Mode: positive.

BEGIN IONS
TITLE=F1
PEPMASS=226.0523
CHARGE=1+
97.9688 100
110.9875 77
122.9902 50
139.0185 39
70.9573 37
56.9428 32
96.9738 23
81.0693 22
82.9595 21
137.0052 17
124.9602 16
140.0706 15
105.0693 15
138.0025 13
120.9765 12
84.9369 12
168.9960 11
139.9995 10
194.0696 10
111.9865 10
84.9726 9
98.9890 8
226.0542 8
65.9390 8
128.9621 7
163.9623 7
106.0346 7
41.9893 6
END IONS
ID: Small ions: 140.0706 C7H10NO2+, 105.0693 C8H9+, 81.0693 C6H9+.

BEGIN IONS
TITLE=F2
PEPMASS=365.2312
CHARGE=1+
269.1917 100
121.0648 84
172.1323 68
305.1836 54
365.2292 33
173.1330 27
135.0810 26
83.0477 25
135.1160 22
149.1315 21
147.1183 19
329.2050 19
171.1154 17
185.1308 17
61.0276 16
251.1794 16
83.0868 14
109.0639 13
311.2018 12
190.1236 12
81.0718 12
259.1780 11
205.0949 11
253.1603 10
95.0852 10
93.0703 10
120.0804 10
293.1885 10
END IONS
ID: Small ions: 121.0648 C8H9O+, 120.0804 C8H10N+, 95.0852 C7H11+, 93.0703 C7H9+.

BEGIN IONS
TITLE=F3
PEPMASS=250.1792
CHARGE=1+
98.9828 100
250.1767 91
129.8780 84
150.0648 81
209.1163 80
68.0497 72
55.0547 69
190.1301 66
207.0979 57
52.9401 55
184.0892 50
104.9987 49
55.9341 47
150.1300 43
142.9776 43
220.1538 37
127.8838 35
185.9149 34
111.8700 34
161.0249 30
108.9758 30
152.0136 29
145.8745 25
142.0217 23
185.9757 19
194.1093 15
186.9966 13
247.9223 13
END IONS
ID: Small ions: 68.0497 C4H6N+, 55.0547 C4H7+.

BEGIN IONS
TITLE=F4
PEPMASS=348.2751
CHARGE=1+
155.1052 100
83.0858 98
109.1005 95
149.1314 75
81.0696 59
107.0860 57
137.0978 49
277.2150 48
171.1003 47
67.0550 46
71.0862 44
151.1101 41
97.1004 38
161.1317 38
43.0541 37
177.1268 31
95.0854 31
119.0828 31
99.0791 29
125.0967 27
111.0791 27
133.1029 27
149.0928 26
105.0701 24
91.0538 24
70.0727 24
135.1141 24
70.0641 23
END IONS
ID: Composition C18H38NO5+; not identified further.
Peaks:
  m/z 277.2150 C18H29O2+ loss of H9NO3
  m/z 177.1268 C12H17O+
  m/z 161.1317 C12H17+
  m/z 149.1314 C11H17+
  m/z 125.0967 C8H13O+
  m/z 109.1005 C8H13+
  m/z 107.0860 C8H11+
  m/z 105.0701 C8H9+
  m/z 97.1004 C7H13+
  m/z 95.0854 C7H11+
  m/z 91.0538 C7H7+
  m/z 83.0858 C6H11+
  m/z 81.0696 C6H9+
  m/z 71.0862 C5H11+
  m/z 67.0550 C5H7+
  m/z 43.0541 C3H7+

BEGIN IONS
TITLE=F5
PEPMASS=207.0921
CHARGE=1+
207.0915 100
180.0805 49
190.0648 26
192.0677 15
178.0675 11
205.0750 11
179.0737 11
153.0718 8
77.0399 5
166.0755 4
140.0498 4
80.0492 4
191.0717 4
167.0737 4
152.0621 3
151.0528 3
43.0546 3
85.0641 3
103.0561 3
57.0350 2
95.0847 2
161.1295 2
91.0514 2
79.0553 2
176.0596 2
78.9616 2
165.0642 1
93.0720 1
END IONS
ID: Likely formula C14H10N2 ([M+H]+, ion C14H11N2+).
Peaks:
  m/z 207.0915 precursor
  m/z 192.0677 C13H8N2+•
  m/z 190.0648 C14H8N+ loss of NH3
  m/z 180.0805 C13H10N+ loss of HCN
  m/z 179.0737 C13H9N+•
  m/z 140.0498 C10H6N+ loss of C4H5N
  m/z 80.0492 C5H6N+

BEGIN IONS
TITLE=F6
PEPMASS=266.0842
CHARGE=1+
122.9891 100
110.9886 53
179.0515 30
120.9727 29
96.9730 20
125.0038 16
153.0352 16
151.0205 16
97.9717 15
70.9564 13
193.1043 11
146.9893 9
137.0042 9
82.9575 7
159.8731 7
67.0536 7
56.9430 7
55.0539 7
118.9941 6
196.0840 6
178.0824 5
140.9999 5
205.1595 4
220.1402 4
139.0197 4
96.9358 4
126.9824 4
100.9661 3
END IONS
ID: Small ions: 67.0536 C5H7+, 55.0539 C4H7+.

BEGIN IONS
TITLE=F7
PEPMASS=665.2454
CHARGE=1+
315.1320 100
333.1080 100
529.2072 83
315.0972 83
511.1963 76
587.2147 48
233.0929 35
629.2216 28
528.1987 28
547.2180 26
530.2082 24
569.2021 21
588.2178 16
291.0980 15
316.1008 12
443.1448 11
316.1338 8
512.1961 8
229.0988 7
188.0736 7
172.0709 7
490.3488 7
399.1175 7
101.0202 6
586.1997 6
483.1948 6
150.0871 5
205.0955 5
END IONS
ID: Losses from the precursor: 2 H2O to 629.2216. Small ions: 172.0709 C6H10N3O3+.

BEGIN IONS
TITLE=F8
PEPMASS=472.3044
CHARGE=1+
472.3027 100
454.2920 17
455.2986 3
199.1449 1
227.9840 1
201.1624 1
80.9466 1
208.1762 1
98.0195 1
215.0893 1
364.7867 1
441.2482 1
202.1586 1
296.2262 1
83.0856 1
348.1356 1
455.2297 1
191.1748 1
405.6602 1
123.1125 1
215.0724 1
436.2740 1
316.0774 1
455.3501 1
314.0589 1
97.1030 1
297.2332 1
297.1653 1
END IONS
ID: Tentative composition C26H43NNaO5+.
Peaks:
  m/z 472.3027 precursor
  m/z 455.2986 C26H42NNaO4+•
  m/z 454.2920 C26H41NNaO4+ loss of H2O
  m/z 215.0893 C8H16NaO5+
  m/z 202.1586 C14H20N+
  m/z 83.0856 C6H11+

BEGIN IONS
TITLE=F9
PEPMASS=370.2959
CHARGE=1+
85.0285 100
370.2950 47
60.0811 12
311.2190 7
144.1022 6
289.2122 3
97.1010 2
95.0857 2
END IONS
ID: Likely formula C21H40NO4 ([M]+, ion C21H40NO4+).
Peaks:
  m/z 370.2950 precursor
  m/z 144.1022 C7H14NO2+
  m/z 85.0285 C4H5O2+
  m/z 60.0811 C3H10N+

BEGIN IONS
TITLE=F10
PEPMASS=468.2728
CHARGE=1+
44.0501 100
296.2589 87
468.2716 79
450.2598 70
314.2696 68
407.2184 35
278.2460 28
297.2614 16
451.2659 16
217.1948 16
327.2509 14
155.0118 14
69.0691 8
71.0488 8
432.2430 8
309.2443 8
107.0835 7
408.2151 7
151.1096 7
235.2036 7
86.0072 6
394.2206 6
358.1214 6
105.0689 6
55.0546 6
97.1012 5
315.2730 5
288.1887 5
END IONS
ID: Losses from the precursor: H2O to 450.2598. Small ions: 97.1012 C7H13+, 71.0488 C4H7O+, 55.0546 C4H7+.

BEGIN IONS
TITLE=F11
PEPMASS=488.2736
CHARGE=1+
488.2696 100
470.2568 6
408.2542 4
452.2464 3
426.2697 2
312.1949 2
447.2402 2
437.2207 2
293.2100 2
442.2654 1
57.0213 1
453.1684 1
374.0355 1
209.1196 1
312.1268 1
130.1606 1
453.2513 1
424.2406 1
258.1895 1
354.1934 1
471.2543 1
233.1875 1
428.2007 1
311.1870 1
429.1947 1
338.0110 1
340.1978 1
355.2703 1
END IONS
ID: Losses from the precursor: CH2O2 to 442.2654.

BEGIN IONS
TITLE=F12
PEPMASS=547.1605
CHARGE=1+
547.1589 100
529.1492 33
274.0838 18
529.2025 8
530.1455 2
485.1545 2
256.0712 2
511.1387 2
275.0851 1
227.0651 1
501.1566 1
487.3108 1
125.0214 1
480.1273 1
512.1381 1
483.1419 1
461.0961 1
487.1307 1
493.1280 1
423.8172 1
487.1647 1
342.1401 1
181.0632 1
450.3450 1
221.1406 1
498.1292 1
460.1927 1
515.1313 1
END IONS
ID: The ion at 274.0838 would be the monomer if this is a proton-bound dimer. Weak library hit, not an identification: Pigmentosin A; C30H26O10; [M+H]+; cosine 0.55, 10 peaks. Candidate ion formulas, none certain: C29H24N4NaO6+, score 0.19. Losses from the precursor: H2O to 529.1492.

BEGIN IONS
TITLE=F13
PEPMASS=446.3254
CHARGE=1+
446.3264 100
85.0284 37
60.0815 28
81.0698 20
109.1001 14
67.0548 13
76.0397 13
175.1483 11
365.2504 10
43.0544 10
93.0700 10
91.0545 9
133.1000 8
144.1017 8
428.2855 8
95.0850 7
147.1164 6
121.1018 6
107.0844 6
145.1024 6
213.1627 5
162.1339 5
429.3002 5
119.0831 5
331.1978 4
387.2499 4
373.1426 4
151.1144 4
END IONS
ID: Losses from the precursor: C3H9N to 387.2499. Small ions: 147.1164 C11H15+, 144.1017 C7H14NO2+, 95.0850 C7H11+, 93.0700 C7H9+, 91.0545 C7H7+, 85.0284 C4H5O2+, 81.0698 C6H9+, 76.0397 C2H6NO2+, 43.0544 C3H7+. Possible markers: 91.0545 (benzyl or tropylium), 85.0284 (the acylcarnitine marker).

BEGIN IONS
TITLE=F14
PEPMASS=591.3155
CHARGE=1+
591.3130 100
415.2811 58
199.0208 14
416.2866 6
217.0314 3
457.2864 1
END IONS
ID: Tentatively deoxycholic acid 3-glucuronide, CC(CCC(=O)O)C1CCC2C3CCC4CC(OC5OC(C(=O)O)C(O)C(O)C5O)CCC4(C)C3CC(O)C12C or a related isomer (C30H48O10, [M+Na]+). Likely class: Steroids and steroid derivatives.
Peaks:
  m/z 591.3130 precursor
  m/z 415.2811 C24H40NaO4+
  m/z 217.0314 C6H10NaO7+
  m/z 199.0208 C6H8NaO6+

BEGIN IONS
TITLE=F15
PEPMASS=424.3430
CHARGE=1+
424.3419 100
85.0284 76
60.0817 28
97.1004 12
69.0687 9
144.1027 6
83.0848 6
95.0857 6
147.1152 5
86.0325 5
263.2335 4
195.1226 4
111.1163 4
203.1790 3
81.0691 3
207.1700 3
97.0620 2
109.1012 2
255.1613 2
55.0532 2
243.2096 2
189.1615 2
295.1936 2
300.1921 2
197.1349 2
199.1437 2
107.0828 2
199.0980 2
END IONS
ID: Small ions: 111.1163 C8H15+, 95.0857 C7H11+, 85.0284 C4H5O2+. Possible markers: 85.0284 (the acylcarnitine marker).

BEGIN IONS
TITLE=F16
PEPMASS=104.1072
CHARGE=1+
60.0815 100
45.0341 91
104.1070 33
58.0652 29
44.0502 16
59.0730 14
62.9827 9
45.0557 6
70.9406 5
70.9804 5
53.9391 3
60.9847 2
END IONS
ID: Tentative composition C5H14NO+. This spectrum alone may not be enough to confirm it.
Peaks:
  m/z 104.1070 precursor
  m/z 60.0815 C3H10N+ loss of C2H4O
  m/z 58.0652 C3H8N+ loss of C2H6O
  m/z 45.0341 C2H5O+ loss of C3H9N
  m/z 44.0502 C2H6N+ loss of C3H8O

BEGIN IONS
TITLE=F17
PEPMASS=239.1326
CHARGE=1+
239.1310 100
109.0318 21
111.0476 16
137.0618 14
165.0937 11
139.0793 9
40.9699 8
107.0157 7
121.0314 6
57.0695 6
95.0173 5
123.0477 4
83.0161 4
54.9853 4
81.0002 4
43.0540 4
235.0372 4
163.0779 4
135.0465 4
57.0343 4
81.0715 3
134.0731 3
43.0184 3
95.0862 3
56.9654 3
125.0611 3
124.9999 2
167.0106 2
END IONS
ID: Small ions: 57.0695 C4H9+, 43.0540 C3H7+.

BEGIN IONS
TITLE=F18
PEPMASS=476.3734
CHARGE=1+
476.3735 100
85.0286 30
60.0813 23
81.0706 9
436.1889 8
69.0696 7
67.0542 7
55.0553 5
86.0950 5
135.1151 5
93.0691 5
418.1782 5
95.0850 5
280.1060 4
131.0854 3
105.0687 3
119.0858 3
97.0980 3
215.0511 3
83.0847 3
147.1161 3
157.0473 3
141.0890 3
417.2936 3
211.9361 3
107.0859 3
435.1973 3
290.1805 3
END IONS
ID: Tentative composition C29H50NO4+.
Peaks:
  m/z 476.3735 precursor
  m/z 147.1161 C11H15+
  m/z 131.0854 C10H11+
  m/z 119.0858 C9H11+
  m/z 107.0859 C8H11+
  m/z 95.0850 C7H11+
  m/z 93.0691 C7H9+
  m/z 85.0286 C4H5O2+
  m/z 83.0847 C6H11+
  m/z 81.0706 C6H9+
  m/z 69.0696 C5H9+
  m/z 67.0542 C5H7+
  m/z 60.0813 C3H10N+

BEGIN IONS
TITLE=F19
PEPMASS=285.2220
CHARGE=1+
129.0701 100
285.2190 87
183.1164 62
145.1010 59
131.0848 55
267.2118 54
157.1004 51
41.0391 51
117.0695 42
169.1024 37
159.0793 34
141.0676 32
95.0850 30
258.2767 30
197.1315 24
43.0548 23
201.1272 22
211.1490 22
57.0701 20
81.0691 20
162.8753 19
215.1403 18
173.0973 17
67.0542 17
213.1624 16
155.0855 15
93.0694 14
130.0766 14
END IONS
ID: Candidate ion formulas, none certain: C20H29O+, score 0.93. If C20H29O+: assigned ions: 201.1272 C14H17O+, 197.1315 C15H17+, 183.1164 C14H15+, 159.0793 C11H11O+, 157.1004 C12H13+, 155.0855 C12H11+, 145.1010 C11H13+, 131.0848 C10H11+, 129.0701 C10H9+, 117.0695 C9H9+, 95.0850 C7H11+, 93.0694 C7H9+, 81.0691 C6H9+, 67.0542 C5H7+, 57.0701 C4H9+, 43.0548 C3H7+, 41.0391 C3H5+.

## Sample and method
Organism: Homo sapiens
Acquired on: 6545 Q-TOF LC/MS
Dose: 25 uL injection
Study: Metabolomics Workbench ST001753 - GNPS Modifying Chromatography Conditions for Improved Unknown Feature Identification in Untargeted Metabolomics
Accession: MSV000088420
